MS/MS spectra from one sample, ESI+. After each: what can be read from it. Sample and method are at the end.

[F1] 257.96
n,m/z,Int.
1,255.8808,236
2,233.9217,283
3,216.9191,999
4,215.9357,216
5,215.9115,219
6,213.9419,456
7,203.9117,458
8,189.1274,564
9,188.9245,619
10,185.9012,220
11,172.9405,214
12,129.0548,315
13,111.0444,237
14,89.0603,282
Unassigned. Retention time: 469 s.

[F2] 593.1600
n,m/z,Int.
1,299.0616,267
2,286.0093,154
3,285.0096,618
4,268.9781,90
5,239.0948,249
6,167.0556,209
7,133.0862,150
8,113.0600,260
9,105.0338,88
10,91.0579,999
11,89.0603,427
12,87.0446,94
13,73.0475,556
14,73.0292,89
Low-mass fragments fit 133.0862 C6H13O3+, 113.0600 C6H9O2+, 89.0603 C4H9O2+, 87.0446 C4H7O2+, 73.0292 C3H5O2+. Possible markers: 133.0862 (polyethylene glycol unit), 89.0603 (polyethylene glycol unit). Retention time: 469 s.

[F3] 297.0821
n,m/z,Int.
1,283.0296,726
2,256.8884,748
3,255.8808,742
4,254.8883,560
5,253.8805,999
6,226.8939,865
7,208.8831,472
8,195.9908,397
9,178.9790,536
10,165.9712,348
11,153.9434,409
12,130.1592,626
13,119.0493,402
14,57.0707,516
Low-mass fragments fit 57.0707 C4H9+. Retention time: 469 s.

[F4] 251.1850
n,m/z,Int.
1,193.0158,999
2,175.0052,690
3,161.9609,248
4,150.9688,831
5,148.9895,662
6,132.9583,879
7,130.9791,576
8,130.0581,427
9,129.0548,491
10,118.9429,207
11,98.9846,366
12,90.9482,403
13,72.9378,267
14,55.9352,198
Unassigned. Retention time: 469 s.

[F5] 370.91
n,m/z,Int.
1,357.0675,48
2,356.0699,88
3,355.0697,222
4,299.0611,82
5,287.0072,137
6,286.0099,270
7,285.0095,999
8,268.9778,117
Likely siloxane background ion. Retention time: 469 s.

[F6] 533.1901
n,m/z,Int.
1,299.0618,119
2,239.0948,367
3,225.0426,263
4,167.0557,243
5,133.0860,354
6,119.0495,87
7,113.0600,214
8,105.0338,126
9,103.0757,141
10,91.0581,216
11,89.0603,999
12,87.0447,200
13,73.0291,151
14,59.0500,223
Low-mass fragments fit 113.0600 C6H9O2+, 103.0757 C5H11O2+, 89.0603 C4H9O2+, 87.0447 C4H7O2+, 73.0291 C3H5O2+, 59.0500 C3H7O+. Possible markers: 89.0603 (polyethylene glycol unit). Retention time: 470 s.

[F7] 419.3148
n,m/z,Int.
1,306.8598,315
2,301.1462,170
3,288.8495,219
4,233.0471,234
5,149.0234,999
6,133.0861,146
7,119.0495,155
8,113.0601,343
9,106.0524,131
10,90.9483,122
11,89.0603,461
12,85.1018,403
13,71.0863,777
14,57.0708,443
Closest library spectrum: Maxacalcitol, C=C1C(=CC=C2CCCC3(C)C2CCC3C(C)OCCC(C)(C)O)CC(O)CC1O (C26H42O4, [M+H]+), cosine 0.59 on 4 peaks; too weak to name it. Low-mass fragments fit 133.0861 C6H13O3+, 113.0601 C6H9O2+, 89.0603 C4H9O2+, 85.1018 C6H13+, 71.0863 C5H11+. Possible markers: 89.0603 (polyethylene glycol unit). Retention time: 470 s.

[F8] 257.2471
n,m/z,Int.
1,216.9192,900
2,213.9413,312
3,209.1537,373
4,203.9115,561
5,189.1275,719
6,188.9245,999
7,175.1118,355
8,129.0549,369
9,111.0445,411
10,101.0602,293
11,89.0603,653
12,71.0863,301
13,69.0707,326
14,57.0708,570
Low-mass fragments fit 101.0602 C5H9O2+, 89.0603 C4H9O2+, 71.0863 C5H11+, 69.0707 C5H9+. Possible markers: 89.0603 (polyethylene glycol unit). Retention time: 470 s.

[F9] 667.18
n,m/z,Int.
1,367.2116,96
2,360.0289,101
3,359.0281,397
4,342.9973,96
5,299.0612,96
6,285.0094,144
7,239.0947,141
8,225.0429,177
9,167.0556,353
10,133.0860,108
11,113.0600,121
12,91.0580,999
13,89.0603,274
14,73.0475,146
Likely siloxane background ion. A better scan would help confirm this. Retention time: 470 s.

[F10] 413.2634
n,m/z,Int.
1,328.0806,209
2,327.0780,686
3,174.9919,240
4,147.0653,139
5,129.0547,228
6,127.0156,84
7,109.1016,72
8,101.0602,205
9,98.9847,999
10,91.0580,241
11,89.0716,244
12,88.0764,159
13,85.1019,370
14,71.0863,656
Low-mass fragments fit 109.1016 C8H13+, 101.0602 C5H9O2+, 89.0716 C3H9N2O+, 88.0764 C4H10NO+, 85.1019 C6H13+, 71.0863 C5H11+. Retention time: 471 s.

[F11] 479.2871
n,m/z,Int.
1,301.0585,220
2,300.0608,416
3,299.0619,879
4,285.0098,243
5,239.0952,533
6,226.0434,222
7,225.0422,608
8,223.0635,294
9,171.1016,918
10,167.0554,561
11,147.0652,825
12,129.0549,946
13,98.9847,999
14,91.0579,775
Low-mass fragments fit 129.0549 C6H9O3+. Retention time: 472 s.

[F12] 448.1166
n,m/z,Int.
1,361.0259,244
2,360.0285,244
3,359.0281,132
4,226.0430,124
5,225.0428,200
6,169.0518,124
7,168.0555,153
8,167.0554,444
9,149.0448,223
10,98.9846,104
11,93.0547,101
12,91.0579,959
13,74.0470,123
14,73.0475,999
Low-mass fragments fit 169.0518 C9H5N4+, 93.0547 C3H9O3+. Retention time: 472 s.

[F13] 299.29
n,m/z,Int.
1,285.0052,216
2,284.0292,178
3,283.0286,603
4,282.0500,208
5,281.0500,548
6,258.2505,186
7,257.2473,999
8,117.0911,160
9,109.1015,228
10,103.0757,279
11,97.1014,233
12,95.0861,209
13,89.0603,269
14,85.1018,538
Low-mass fragments fit 97.1014 C7H13+, 95.0861 C7H11+, 89.0603 C4H9O2+, 85.1018 C6H13+. Possible markers: 89.0603 (polyethylene glycol unit). Retention time: 472 s.

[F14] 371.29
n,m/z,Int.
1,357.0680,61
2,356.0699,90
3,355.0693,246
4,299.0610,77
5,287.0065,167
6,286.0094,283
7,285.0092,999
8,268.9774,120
Likely siloxane background ion. Retention time: 472 s.

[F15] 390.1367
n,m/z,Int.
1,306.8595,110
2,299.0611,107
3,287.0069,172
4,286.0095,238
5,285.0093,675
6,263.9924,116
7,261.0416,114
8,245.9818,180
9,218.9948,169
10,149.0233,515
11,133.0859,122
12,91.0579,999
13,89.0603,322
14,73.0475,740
Low-mass fragments fit 89.0603 C4H9O2+. Possible markers: 89.0603 (polyethylene glycol unit). Retention time: 473 s.

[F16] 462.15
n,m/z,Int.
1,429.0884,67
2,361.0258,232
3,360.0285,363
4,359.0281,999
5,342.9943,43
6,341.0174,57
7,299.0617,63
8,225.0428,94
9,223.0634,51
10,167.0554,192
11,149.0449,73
Likely siloxane background ion. Retention time: 474 s.

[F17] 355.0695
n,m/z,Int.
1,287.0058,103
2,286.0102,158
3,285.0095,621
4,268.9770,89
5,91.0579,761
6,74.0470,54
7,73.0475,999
Likely siloxane background ion. Retention time: 475 s.

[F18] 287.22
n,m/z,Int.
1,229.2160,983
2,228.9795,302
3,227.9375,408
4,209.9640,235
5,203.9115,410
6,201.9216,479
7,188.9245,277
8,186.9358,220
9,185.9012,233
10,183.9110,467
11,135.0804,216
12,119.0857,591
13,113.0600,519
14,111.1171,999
Low-mass fragments fit 113.0600 C6H9O2+. Retention time: 475 s.

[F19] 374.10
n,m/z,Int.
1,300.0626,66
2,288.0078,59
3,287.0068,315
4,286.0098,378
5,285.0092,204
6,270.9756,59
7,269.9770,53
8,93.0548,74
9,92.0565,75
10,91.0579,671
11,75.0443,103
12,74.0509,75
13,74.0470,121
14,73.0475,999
Likely metal adduct ion. Retention time: 477 s.

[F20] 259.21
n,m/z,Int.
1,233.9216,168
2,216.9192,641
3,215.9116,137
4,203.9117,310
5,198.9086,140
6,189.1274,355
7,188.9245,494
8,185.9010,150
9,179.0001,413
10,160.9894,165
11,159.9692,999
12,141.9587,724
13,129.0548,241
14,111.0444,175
Unknown. Retention time: 478 s.

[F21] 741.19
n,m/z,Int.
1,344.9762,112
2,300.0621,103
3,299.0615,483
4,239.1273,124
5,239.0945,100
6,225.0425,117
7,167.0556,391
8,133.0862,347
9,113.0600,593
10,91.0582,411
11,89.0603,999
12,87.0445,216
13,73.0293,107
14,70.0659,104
Low-mass fragments fit 133.0862 C6H13O3+, 113.0600 C6H9O2+, 89.0603 C4H9O2+, 87.0445 C4H7O2+, 73.0293 C3H5O2+, 70.0659 C4H8N+. Possible markers: 133.0862 (polyethylene glycol unit), 89.0603 (polyethylene glycol unit). Retention time: 478 s.

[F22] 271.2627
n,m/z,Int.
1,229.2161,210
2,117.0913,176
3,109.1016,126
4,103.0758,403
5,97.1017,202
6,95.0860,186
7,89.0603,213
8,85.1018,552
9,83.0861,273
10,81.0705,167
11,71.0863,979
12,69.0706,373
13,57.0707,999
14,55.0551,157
Low-mass fragments fit 117.0913 C6H13O2+, 103.0758 C5H11O2+, 97.1017 C7H13+, 89.0603 C4H9O2+, 85.1018 C6H13+, 83.0861 C6H11+, 71.0863 C5H11+, 69.0706 C5H9+. Possible markers: 89.0603 (polyethylene glycol unit). Retention time: 479 s.

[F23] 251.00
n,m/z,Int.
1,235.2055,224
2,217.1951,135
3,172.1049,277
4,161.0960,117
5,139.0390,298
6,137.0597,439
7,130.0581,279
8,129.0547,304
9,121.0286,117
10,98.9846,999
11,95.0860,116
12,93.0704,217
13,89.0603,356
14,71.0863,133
Reads as iron adduct ion (FeC10H11O4+). A better scan would help confirm this. Retention time: 479 s.

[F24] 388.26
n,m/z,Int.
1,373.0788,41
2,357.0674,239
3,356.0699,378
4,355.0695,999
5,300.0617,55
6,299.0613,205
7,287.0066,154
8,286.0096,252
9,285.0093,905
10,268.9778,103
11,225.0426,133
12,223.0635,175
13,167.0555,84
Likely siloxane background ion. Retention time: 479 s.

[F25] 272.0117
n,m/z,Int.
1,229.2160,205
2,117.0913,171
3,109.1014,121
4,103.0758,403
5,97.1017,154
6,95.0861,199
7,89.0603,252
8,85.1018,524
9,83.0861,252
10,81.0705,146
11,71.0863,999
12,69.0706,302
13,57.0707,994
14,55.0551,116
Low-mass fragments fit 71.0863 C5H11+, 69.0706 C5H9+. Retention time: 480 s.

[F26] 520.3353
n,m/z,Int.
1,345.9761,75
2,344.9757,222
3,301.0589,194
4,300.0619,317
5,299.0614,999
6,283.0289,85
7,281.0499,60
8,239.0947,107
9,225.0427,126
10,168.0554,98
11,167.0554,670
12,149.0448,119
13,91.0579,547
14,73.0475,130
Likely siloxane background ion. Retention time: 480 s.

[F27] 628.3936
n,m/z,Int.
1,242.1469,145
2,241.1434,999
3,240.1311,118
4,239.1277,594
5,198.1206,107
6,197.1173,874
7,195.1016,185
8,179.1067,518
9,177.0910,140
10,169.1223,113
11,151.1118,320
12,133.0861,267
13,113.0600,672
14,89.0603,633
Low-mass fragments fit 133.0861 C6H13O3+, 113.0600 C6H9O2+, 89.0603 C4H9O2+. Possible markers: 133.0861 (polyethylene glycol unit), 89.0603 (polyethylene glycol unit). Retention time: 481 s.

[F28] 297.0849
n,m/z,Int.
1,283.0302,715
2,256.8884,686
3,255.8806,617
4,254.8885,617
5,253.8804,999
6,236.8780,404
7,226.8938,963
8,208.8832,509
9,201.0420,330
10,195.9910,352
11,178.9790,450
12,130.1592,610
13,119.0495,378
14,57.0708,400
No confident match or formula. Retention time: 481 s.

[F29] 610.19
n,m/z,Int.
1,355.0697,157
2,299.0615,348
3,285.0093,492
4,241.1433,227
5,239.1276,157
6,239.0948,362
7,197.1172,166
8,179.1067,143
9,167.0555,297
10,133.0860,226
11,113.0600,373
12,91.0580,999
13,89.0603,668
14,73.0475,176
Low-mass fragments fit 113.0600 C6H9O2+, 89.0603 C4H9O2+. Possible markers: 89.0603 (polyethylene glycol unit). Retention time: 481 s.

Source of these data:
Sample origin: Theonella swinhoei
Acquired on: Q Exactive
Preparation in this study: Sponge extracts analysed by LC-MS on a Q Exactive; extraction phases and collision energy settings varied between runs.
Title: Theonella swinhoei (white chemotype)
Repository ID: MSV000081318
